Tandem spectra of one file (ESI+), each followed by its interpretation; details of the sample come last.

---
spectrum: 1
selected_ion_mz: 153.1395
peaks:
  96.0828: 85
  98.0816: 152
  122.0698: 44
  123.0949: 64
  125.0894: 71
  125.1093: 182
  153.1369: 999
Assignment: Composition C9H17N2+; not identified further. This scan alone may not settle the call. It comes off at 10.0 min.

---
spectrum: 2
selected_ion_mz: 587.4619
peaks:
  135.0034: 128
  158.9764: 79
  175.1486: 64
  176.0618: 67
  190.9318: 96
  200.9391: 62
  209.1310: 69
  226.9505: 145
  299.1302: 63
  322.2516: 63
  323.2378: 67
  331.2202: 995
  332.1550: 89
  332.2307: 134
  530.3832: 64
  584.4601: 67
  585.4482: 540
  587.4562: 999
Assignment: Tentative formulas, best first: C32H63N2O7+, score 0.12. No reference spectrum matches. It comes off at 9.7 min.

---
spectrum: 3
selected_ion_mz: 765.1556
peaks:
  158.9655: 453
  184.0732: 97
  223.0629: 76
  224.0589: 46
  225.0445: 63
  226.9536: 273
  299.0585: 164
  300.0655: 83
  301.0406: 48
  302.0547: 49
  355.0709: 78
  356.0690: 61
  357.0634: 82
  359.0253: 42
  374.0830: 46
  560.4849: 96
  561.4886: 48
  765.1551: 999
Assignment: Reads as siloxane background ion. This scan alone may not settle the call. (p = 0.93). It comes off at 9.5 min.

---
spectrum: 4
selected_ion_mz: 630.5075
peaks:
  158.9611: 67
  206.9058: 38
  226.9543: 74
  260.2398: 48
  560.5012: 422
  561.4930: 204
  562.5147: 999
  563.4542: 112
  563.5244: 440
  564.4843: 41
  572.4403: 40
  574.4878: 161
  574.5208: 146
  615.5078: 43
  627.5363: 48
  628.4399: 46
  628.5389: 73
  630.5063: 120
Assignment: Reads as inorganic or metal-containing ion. (p = 0.80). It comes off at 9.6 min.

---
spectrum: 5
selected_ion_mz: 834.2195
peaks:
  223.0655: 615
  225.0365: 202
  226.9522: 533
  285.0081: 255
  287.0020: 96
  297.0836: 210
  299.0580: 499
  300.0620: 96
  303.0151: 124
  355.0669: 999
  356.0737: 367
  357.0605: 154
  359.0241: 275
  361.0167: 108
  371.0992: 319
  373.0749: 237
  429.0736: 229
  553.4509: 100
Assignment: Reads as siloxane background ion. (p = 0.95). It comes off at 10.1 min.

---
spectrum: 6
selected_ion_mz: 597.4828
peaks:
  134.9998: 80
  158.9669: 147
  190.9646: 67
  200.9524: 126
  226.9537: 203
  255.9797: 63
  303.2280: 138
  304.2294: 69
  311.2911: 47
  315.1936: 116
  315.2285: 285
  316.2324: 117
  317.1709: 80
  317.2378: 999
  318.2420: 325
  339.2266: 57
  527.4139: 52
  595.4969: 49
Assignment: Ion formula probably C37H66NaO4+. This scan alone may not settle the call. Much of the strong signal is not assigned to this ion. It comes off at 10.2 min.

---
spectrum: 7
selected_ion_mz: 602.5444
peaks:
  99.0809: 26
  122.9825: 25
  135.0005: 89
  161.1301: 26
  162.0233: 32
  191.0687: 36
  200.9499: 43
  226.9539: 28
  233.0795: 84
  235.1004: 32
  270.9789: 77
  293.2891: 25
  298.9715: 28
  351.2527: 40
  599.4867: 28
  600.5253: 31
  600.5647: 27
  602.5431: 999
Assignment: Ion formula probably C37H73NNaO3+. This ion alone may not settle the call. It comes off at 10.2 min.

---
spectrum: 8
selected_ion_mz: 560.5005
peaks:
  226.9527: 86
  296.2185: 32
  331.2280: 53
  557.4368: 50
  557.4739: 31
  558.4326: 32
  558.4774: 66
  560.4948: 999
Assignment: Reads as inorganic or metal-containing ion. This scan alone may not settle the call. (p = 0.75). It comes off at 9.3 min.

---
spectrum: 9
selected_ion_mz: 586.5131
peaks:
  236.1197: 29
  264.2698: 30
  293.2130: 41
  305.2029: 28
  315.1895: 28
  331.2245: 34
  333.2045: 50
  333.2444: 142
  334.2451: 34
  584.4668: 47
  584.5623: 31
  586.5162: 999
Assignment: Composition C36H69NNaO3+; not identified further. This ion alone may not settle the call. It comes off at 9.5 min.

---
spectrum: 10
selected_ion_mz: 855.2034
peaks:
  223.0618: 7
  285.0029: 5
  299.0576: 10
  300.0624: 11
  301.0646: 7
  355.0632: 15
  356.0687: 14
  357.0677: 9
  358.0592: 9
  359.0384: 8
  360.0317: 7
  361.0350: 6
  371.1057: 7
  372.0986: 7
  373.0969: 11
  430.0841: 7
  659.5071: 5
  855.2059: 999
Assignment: Ion formula probably C42H40NaO18+. This scan alone may not settle the call. (p = 0.69). It comes off at 9.3 min.
Peak formulas, by exact mass: 855.2059 C42H40NaO18+ (precursor) | 223.0618 C11H11O5+

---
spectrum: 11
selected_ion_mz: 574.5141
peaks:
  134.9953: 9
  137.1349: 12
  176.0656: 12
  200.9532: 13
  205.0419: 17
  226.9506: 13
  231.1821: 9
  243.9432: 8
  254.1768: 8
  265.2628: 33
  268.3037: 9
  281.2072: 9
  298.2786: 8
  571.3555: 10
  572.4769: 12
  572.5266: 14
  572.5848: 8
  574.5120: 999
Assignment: Composition C35H69NNaO3+; not identified further. This ion alone may not settle the call. It comes off at 9.6 min.

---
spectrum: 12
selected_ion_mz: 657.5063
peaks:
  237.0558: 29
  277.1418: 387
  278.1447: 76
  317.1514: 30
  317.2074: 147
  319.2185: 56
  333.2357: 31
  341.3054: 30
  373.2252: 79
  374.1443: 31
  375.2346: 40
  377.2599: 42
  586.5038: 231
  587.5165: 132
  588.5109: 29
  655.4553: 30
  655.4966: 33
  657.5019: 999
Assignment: Ion formula probably C39H70NaO6+. This scan alone may not settle the call. It comes off at 9.5 min.

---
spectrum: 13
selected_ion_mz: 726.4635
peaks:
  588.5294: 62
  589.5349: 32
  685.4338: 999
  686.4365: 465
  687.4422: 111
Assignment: Ion formula probably C32H74NO12P2+. This ion alone may not settle the call. It comes off at 9.9 min.

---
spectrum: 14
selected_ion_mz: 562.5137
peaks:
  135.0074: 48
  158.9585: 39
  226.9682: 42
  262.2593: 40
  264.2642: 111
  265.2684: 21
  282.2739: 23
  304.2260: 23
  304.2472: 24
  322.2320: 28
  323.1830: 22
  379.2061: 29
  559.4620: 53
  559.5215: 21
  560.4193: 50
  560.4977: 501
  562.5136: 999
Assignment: Ion formula probably C36H68NO3+. This scan alone may not settle the call. It comes off at 9.6 min.

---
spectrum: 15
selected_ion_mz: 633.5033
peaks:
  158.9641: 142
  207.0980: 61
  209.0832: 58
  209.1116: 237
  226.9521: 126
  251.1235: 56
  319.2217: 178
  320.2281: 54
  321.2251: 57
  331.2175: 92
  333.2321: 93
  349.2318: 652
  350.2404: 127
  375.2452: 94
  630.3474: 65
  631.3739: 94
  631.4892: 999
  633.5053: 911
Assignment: Tentative formulas, best first: C34H69N2O8+, score 0.08. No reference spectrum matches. It comes off at 9.3 min.

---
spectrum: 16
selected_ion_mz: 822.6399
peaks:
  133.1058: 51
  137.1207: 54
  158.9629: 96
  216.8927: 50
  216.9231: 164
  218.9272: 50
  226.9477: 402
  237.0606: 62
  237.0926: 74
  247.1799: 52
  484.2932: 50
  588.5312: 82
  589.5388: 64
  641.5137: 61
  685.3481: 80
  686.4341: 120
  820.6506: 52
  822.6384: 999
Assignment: Ion formula probably C46H89NNaO9+. This scan alone may not settle the call. It comes off at 10.1 min.

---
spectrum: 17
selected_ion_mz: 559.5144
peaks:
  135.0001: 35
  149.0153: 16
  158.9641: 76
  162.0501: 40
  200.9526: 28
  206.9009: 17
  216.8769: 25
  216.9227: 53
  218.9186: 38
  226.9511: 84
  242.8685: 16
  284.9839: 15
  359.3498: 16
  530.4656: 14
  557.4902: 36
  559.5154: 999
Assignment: Reads as inorganic or metal-containing ion. This scan alone may not settle the call. (p = 0.73). It comes off at 9.8 min.

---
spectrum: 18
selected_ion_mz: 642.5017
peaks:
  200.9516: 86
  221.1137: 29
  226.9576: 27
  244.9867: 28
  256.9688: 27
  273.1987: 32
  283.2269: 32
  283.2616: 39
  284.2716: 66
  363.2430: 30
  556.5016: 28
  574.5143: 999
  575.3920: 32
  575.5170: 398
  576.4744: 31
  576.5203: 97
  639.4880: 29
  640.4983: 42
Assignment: Reads as inorganic or metal-containing ion. (p = 0.80). It comes off at 9.7 min.

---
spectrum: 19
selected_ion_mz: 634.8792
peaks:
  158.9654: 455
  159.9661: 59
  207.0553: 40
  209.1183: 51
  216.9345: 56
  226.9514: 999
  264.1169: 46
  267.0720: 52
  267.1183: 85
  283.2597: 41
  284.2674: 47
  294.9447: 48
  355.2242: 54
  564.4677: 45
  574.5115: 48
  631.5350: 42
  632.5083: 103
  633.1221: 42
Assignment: Reads as inorganic or metal-containing ion. (p = 0.80). It comes off at 9.8 min.

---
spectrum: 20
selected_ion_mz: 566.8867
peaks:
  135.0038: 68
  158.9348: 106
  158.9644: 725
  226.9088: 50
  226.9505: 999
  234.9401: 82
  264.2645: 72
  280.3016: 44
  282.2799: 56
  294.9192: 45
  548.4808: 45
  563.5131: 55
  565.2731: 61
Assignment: Probably not a sample metabolite as such: salt cluster ion, C8H8O16Na9+. (p = 0.57). It comes off at 9.7 min.

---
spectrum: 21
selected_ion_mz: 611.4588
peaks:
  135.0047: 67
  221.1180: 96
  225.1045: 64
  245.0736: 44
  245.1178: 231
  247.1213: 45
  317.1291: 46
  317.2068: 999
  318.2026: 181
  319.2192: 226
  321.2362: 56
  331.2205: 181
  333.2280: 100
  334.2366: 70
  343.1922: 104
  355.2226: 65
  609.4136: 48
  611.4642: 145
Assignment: Ion formula probably C37H64NaO5+. It comes off at 9.3 min.
Peak formulas, by exact mass: 611.4642 C37H64NaO5+ (precursor) | 355.2226 C21H32NaO3+ | 331.2205 C19H32NaO3+ | 321.2362 C18H34NaO3+ | 317.2068 C18H30NaO3+ | 245.1178 C15H17O3+ | 221.1180 C13H17O3+ | 135.0047 C5H4NaO3+

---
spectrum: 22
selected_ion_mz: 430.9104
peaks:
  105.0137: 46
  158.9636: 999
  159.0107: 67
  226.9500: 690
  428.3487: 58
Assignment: Probably not a sample metabolite as such: salt cluster ion, C6O6F9Na4+. (p = 0.88). It comes off at 10.2 min.

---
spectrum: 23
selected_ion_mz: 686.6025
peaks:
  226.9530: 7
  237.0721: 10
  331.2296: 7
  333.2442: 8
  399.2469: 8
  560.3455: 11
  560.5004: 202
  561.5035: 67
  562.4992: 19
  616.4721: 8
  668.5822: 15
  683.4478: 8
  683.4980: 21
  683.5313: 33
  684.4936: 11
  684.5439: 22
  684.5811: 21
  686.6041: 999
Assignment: Reads as inorganic or metal-containing ion. (p = 0.80). It comes off at 9.5 min.

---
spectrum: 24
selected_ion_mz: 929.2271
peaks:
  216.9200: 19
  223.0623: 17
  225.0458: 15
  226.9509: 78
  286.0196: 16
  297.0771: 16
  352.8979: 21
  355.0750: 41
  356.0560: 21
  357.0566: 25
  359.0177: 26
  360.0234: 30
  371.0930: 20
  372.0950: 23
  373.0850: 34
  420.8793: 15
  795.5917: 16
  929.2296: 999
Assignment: Reads as siloxane background ion. This scan alone may not settle the call. (p = 0.93). It comes off at 9.8 min.

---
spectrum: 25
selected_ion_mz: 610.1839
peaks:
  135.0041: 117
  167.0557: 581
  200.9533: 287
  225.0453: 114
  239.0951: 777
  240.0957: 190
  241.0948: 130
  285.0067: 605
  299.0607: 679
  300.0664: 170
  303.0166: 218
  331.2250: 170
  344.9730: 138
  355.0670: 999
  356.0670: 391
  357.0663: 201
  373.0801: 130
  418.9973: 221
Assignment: Reads as siloxane background ion. This scan alone may not settle the call. (p = 0.93). It comes off at 9.8 min.

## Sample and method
Source given for the study: animalia
MS platform: maXis
Preparation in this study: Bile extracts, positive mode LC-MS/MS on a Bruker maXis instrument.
Method: positive mode LC-MS/MS, maXis
Material: bile
Study: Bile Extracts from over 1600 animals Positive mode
Tags: Bile Acids, Animals, Bile Salts
